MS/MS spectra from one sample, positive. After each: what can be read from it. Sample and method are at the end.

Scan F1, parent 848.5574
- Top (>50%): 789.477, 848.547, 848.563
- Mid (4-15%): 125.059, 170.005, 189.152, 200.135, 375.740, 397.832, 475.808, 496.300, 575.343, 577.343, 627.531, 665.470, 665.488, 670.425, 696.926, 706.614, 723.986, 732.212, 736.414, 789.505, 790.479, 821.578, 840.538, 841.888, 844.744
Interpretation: Likely the lipid PC 38:4 (C46H84NO8P, [M+K]+). Another ion of the same compound would help confirm this. Estimated probability 0.82. The spectrum may be mixed. Observed at 715 s. CE 15.

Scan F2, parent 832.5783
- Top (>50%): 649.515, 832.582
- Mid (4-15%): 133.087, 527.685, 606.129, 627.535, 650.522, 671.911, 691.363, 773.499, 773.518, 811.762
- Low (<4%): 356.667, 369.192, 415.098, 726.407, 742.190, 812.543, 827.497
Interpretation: Likely the lipid PC 38:4 (C46H84NO8P, [M+Na]+). Another ion of the same compound would help confirm this. Estimated probability 0.84. The spectrum may be mixed. Observed at 716 s. CE 15.

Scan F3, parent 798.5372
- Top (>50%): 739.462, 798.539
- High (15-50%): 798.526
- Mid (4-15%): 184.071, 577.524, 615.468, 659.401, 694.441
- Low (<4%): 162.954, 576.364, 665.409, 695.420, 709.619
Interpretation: Mass differences fit C3H9N to 739.462. Tentatively the lipid PC 34:1 (C42H82NO8P, [M+K]+). Another ion of the same compound would help confirm this. Estimated probability 0.60. The spectrum may be mixed. Observed at 725 s. CE 15.

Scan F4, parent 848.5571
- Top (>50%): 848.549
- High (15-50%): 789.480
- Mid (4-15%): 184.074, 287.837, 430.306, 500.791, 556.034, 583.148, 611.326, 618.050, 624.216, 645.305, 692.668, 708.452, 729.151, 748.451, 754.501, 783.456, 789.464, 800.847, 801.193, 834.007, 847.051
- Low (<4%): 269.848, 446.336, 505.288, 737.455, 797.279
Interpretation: Mass differences fit C3H9N to 789.480. Ion formula C46H84KNO8P+; adduct and structure open. Another ion of the same compound would help confirm this. The spectrum may be mixed. Observed at 731 s. CE 15.

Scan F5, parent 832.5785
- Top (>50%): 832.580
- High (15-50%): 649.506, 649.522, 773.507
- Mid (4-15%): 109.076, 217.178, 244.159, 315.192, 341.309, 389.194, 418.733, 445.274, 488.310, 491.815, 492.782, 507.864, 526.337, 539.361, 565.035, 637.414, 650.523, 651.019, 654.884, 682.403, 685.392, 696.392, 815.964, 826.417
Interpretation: Mass differences fit C3H9N to 773.507. Tentatively the lipid PC 38:4 (C46H84NO8P, [M+Na]+). Another ion of the same compound would help confirm this. Estimated probability 0.64. The spectrum may be mixed. Observed at 734 s. CE 15.

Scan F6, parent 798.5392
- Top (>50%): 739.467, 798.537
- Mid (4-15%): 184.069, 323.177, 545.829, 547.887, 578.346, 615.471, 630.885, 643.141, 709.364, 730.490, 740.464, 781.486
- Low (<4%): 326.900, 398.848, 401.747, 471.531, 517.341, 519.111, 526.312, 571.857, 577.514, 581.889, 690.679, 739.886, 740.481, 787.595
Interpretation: Mass differences fit C3H9N to 739.467. Likely the lipid PC 34:1 (C42H82NO8P, [M+K]+). Another ion of the same compound would help confirm this. Estimated probability 0.72. The spectrum may be mixed. Observed at 738 s. CE 15.

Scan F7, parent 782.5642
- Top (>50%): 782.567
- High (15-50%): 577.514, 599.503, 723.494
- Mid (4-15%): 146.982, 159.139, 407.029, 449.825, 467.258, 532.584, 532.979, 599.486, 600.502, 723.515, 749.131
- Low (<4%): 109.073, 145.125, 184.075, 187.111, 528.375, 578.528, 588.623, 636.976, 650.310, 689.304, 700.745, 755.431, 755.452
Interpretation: Mass differences fit C3H9N to 723.494. Peaks explained: 723.494 C39H73NaO8P+, 532.584 C37H74N+, 159.139 C9H19O2+, 146.982 C2H5NaO4P+. Tentatively the lipid PC O-34:2;O (C42H82NO8P, [M+Na]+). Estimated probability 0.58. The spectrum may be mixed. Observed at 739 s. CE 15.

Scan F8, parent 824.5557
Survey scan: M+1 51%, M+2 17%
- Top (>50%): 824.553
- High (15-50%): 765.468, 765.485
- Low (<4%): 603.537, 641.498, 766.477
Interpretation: Mass differences fit C3H9N to 765.485. Likely the lipid PC 36:2 (C44H84NO8P, [M+K]+). Another ion of the same compound would help confirm this. Estimated probability 0.84. Observed at 745 s. CE 15.

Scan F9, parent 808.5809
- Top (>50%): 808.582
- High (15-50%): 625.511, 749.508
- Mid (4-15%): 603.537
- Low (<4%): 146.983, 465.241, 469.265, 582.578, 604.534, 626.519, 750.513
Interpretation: Mass differences fit C3H9N to 749.508. Tentative composition C44H84NNaO8P+. Likely class: Glycerophospholipids. Estimated probability 0.64. The spectrum may be mixed. Observed at 746 s. CE 15.

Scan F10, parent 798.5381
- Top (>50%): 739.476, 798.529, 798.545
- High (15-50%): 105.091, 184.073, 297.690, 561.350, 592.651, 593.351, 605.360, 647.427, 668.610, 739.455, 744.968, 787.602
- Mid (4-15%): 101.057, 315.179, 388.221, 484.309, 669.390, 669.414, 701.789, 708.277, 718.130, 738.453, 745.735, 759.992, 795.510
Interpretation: Tentative composition C42H82KNO8P+. Another ion of the same compound would help confirm this. The spectrum may be mixed. Observed at 746 s. CE 15.

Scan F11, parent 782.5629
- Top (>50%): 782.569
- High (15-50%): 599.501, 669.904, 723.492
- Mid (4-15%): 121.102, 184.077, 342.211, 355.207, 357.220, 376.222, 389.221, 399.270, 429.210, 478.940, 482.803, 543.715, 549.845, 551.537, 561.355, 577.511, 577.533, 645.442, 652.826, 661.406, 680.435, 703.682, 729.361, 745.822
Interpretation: Mass differences fit C3H9N to 723.492. Likely the lipid PC 34:1 (C42H82NO8P, [M+Na]+). Another ion of the same compound would help confirm this. Estimated probability 0.70. The spectrum may be mixed. Observed at 747 s. CE 15.

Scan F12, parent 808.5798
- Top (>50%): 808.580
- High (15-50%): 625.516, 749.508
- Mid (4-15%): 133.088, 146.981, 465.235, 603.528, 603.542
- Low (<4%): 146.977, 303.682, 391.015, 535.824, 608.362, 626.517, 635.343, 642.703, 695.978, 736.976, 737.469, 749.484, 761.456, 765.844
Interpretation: Mass differences fit C3H9N to 749.508. Tentatively the lipid PC 36:2 (C44H84NO8P, [M+Na]+). Estimated probability 0.58. The spectrum may be mixed. Observed at 755 s. CE 15.

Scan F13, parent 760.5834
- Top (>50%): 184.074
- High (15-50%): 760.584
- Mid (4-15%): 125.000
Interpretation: Main product ions: 184.074 C5H15NO4P+, 125.000 C2H6O4P+. Likely the lipid PC 34:1 (C42H82NO8P, [M+H]+). Estimated probability 0.74. The spectrum may be mixed. Observed at 756 s. CE 15.

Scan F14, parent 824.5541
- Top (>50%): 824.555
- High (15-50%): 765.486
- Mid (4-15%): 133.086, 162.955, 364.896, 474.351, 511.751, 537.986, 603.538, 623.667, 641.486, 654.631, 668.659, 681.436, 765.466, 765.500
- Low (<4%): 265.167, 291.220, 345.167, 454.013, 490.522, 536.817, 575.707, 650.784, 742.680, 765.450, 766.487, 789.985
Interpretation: Mass differences fit C3H9N to 765.486. Tentative composition C44H84KNO8P+. Another ion of the same compound would help confirm this. Estimated probability 0.54. The spectrum may be mixed. Observed at 759 s. CE 15.

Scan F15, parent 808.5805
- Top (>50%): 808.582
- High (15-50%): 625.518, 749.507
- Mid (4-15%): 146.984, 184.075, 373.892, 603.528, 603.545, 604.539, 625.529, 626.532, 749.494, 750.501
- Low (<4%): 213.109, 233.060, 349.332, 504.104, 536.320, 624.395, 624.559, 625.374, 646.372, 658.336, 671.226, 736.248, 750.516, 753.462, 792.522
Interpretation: Mass differences fit C3H9N to 749.507. Likely the lipid PC 36:2 (C44H84NO8P, [M+Na]+). Another ion of the same compound would help confirm this. Estimated probability 0.81. The spectrum may be mixed. Observed at 760 s. CE 15.

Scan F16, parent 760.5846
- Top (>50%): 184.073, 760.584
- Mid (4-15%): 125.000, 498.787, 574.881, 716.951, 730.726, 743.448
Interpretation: Main product ions: 184.073 C5H15NO4P+, 125.000 C2H6O4P+. Likely the lipid PC 34:1 (C42H82NO8P, [M+H]+). Estimated probability 0.88. The spectrum may be mixed. Observed at 761 s. CE 15.

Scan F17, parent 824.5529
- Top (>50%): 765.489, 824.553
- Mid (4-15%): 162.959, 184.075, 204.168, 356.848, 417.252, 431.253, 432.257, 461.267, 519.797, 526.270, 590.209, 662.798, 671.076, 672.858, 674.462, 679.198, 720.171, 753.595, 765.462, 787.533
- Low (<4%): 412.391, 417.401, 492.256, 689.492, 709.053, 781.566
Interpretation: Tentatively the lipid PC 36:2 (C44H84NO8P, [M+K]+). Another ion of the same compound would help confirm this. Estimated probability 0.57. The spectrum may be mixed. Observed at 767 s. CE 15.

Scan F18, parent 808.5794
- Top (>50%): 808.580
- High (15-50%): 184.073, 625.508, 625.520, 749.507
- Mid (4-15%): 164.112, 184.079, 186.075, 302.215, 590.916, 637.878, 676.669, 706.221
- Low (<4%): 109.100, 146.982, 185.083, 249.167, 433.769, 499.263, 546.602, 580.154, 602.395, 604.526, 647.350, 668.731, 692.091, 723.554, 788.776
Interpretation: Mass differences fit C3H9N to 749.507. Tentative composition C44H84NNaO8P+. Another ion of the same compound would help confirm this. Estimated probability 0.89. The spectrum may be mixed. Observed at 767 s. CE 15.

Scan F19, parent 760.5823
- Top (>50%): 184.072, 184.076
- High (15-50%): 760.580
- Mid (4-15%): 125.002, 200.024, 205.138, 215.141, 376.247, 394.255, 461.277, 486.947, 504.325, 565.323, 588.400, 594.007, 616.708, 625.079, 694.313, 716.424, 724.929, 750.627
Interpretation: Peaks explained: 588.400 C31H59NO7P+, 376.247 C22H34NO4+, 184.076 C12H10NO+, 184.072 C5H15NO4P+. Tentative composition C42H83NO8P+. Estimated probability 0.57. The spectrum may be mixed. Observed at 769 s. CE 15.

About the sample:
Acquired on: Waters SYNAPT G2-S
